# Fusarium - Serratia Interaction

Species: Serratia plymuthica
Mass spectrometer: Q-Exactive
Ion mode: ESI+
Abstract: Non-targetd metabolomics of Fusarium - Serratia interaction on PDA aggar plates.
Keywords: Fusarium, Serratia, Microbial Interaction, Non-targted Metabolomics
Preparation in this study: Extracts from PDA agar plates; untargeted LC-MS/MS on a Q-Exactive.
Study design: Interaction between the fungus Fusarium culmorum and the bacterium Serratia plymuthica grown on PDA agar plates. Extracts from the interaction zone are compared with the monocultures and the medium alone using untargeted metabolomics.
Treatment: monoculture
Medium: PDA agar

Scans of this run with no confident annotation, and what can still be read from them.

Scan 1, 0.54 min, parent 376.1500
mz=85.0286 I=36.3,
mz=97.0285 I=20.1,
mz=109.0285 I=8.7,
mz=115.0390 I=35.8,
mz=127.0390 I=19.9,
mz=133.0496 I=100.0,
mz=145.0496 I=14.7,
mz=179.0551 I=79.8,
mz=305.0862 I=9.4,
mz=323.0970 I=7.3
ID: Small ions: 115.0390 C5H7O3+, 109.0285 C6H5O2+, 97.0285 C5H5O2+, 85.0286 C4H5O2+. Formula candidates: C18H22N3O6+ (score 0.47, explains 87%). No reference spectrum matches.

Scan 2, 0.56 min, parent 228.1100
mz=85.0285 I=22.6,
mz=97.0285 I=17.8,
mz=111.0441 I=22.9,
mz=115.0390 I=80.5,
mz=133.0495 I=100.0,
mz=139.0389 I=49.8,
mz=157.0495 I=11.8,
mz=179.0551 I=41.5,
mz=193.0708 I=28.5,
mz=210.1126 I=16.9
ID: No formula scored well. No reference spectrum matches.

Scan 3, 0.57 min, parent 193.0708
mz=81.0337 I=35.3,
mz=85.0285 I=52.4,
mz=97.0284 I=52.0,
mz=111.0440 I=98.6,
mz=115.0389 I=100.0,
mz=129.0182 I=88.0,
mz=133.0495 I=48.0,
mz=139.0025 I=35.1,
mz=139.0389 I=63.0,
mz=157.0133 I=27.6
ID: C7H13O6+; most likely C7H12O6 as [M+H]+. No structure assigned.
Fragment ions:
81.0337 C5H5O+ (loss of C2H8O5)
85.0285 C4H5O2+ (loss of C3H8O4)
97.0284 C5H5O2+ (loss of C2H8O4)
111.0440 C6H7O2+ (loss of CH6O4)
115.0389 C5H7O3+ (loss of C2H6O3)
129.0182 C5H5O4+ (loss of C2H8O2)
133.0495 C5H9O4+ (loss of C2H4O2)
139.0389 C7H7O3+ (loss of 3 H2O)

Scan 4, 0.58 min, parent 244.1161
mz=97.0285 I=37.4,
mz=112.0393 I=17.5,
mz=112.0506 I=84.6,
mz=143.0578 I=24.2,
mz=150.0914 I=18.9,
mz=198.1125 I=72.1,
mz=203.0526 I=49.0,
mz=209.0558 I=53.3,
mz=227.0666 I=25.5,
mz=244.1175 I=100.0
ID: Small ions: 112.0506 C4H6N3O+, 112.0393 C5H6NO2+, 97.0285 C5H5O2+. No formula scored well. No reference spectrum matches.

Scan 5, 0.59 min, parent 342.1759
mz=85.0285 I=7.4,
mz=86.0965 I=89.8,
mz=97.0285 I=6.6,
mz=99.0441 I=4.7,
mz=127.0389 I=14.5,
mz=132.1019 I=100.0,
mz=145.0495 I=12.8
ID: Formula candidates: C13H28NO9+ (score 0.68, explains 86%). Assuming C13H28NO9+: peaks explained: 145.0495 C6H9O4+, 127.0389 C6H7O3+, 99.0441 C5H7O2+, 97.0285 C5H5O2+, 85.0285 C4H5O2+. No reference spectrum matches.

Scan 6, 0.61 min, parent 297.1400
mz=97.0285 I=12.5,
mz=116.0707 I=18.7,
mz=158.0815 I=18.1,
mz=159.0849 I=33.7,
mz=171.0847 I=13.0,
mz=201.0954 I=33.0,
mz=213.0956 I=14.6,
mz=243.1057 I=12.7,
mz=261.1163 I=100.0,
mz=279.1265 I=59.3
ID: Small ions: 116.0707 C5H10NO2+, 97.0285 C5H5O2+. No formula scored well. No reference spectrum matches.

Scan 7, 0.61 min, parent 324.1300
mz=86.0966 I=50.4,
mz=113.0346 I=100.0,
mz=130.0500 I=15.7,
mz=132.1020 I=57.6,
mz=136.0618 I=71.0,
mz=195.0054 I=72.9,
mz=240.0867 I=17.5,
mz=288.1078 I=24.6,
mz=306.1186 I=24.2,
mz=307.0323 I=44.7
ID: Tentative composition C12H22NO9+. This scan alone may not settle the call.

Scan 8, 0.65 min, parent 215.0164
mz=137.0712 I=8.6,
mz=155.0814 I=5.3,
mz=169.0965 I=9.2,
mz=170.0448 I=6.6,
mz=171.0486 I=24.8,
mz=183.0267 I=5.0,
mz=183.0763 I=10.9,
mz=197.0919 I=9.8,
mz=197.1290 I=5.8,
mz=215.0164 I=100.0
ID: Composition C6H8NaO7+; not identified further. This ion alone may not settle the call.

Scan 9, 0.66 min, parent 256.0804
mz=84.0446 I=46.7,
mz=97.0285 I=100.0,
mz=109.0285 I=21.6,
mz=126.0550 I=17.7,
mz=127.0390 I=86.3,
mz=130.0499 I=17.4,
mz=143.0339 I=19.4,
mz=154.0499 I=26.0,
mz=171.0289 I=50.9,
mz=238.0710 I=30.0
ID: Tentative composition C11H14NO6+. This scan alone may not settle the call.
Fragment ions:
84.0446 C4H6NO+ (loss of C7H8O5)
97.0285 C5H5O2+ (loss of C6H9NO4)
109.0285 C6H5O2+ (loss of C5H9NO4)
126.0550 C6H8NO2+ (loss of C5H6O4)
127.0390 C6H7O3+ (loss of C5H7NO3)
130.0499 C5H8NO3+ (loss of C6H6O3)
143.0339 C6H7O4+ (loss of C5H7NO2)
154.0499 C7H8NO3+ (loss of C4H6O3)
171.0289 C7H7O5+ (loss of C4H7NO)
238.0710 C11H12NO5+ (loss of H2O)

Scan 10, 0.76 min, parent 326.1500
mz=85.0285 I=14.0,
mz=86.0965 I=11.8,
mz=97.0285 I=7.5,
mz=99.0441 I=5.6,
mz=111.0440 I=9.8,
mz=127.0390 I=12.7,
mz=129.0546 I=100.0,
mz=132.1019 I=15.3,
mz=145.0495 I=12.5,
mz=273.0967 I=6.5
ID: Formula candidates: C18H20N3O3+ (score 0.56, explains 78%). The first would be C18H19N3O3 as [M+H]+. Assuming C18H20N3O3+: fragments: 132.1019 C6H14NO2+, 129.0546 C6H9O3+, 127.0390 C6H7O3+, 111.0440 C6H7O2+, 99.0441 C5H7O2+, 97.0285 C5H5O2+, 86.0965 C5H12N+, 85.0285 C4H5O2+. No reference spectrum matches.

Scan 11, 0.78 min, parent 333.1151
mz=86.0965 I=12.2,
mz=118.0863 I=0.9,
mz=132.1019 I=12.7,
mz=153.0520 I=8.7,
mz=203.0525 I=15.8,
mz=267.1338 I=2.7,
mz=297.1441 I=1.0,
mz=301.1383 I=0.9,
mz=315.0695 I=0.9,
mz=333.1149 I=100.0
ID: Neutral losses: C6H12O6 to 153.0520. Small ions: 118.0863 C5H12NO2+, 86.0965 C5H12N+. Commonly read as 86.0965 (leucine or isoleucine immonium), though other structures fit. No formula scored well. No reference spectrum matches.

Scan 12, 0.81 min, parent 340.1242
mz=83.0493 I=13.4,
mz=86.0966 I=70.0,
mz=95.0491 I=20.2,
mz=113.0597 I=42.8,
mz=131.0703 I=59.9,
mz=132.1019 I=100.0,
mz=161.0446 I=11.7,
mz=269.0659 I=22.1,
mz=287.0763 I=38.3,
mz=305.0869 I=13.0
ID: Tentative composition C12H22NO10+.
Fragment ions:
83.0493 C5H7O+
95.0491 C6H7O+
113.0597 C6H9O2+
131.0703 C6H11O3+
161.0446 C6H9O5+ (loss of C6H13NO5)
269.0659 C12H13O7+ (loss of H9NO3)
287.0763 C12H15O8+ (loss of 2 H2O + NH3)
305.0869 C12H17O9+ (loss of H2O + NH3)

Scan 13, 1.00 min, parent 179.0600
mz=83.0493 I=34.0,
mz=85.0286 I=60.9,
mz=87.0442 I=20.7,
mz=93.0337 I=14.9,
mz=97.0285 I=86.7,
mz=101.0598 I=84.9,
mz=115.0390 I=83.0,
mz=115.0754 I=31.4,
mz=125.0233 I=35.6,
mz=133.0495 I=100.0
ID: Small ions: 115.0754 C6H11O2+, 101.0598 C5H9O2+, 87.0442 C4H7O2+, 85.0286 C4H5O2+, 83.0493 C5H7O+. No formula scored well. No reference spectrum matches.

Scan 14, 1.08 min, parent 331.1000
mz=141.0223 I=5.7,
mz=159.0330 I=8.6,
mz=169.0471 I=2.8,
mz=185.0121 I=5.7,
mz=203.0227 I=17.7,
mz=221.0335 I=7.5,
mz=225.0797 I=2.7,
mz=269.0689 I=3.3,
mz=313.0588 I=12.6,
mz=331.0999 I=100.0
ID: Composition C12H20NaO9+; not identified further. This ion alone may not settle the call.

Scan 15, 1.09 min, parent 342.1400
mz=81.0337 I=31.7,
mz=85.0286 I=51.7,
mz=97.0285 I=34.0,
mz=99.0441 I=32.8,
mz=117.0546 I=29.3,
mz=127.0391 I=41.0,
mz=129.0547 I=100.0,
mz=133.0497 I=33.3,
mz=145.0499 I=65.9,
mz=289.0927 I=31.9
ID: C12H24NO10+; most likely C12H20O10 as [M+NH4]+. No structure assigned.
Fragment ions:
81.0337 C5H5O+
85.0286 C4H5O2+
97.0285 C5H5O2+
99.0441 C5H7O2+
117.0546 C5H9O3+
127.0391 C6H7O3+
129.0547 C6H9O3+
133.0497 C5H9O4+
145.0499 C6H9O4+ (loss of C6H15NO6)
289.0927 C12H17O8+ (loss of 2 H2O + NH3)
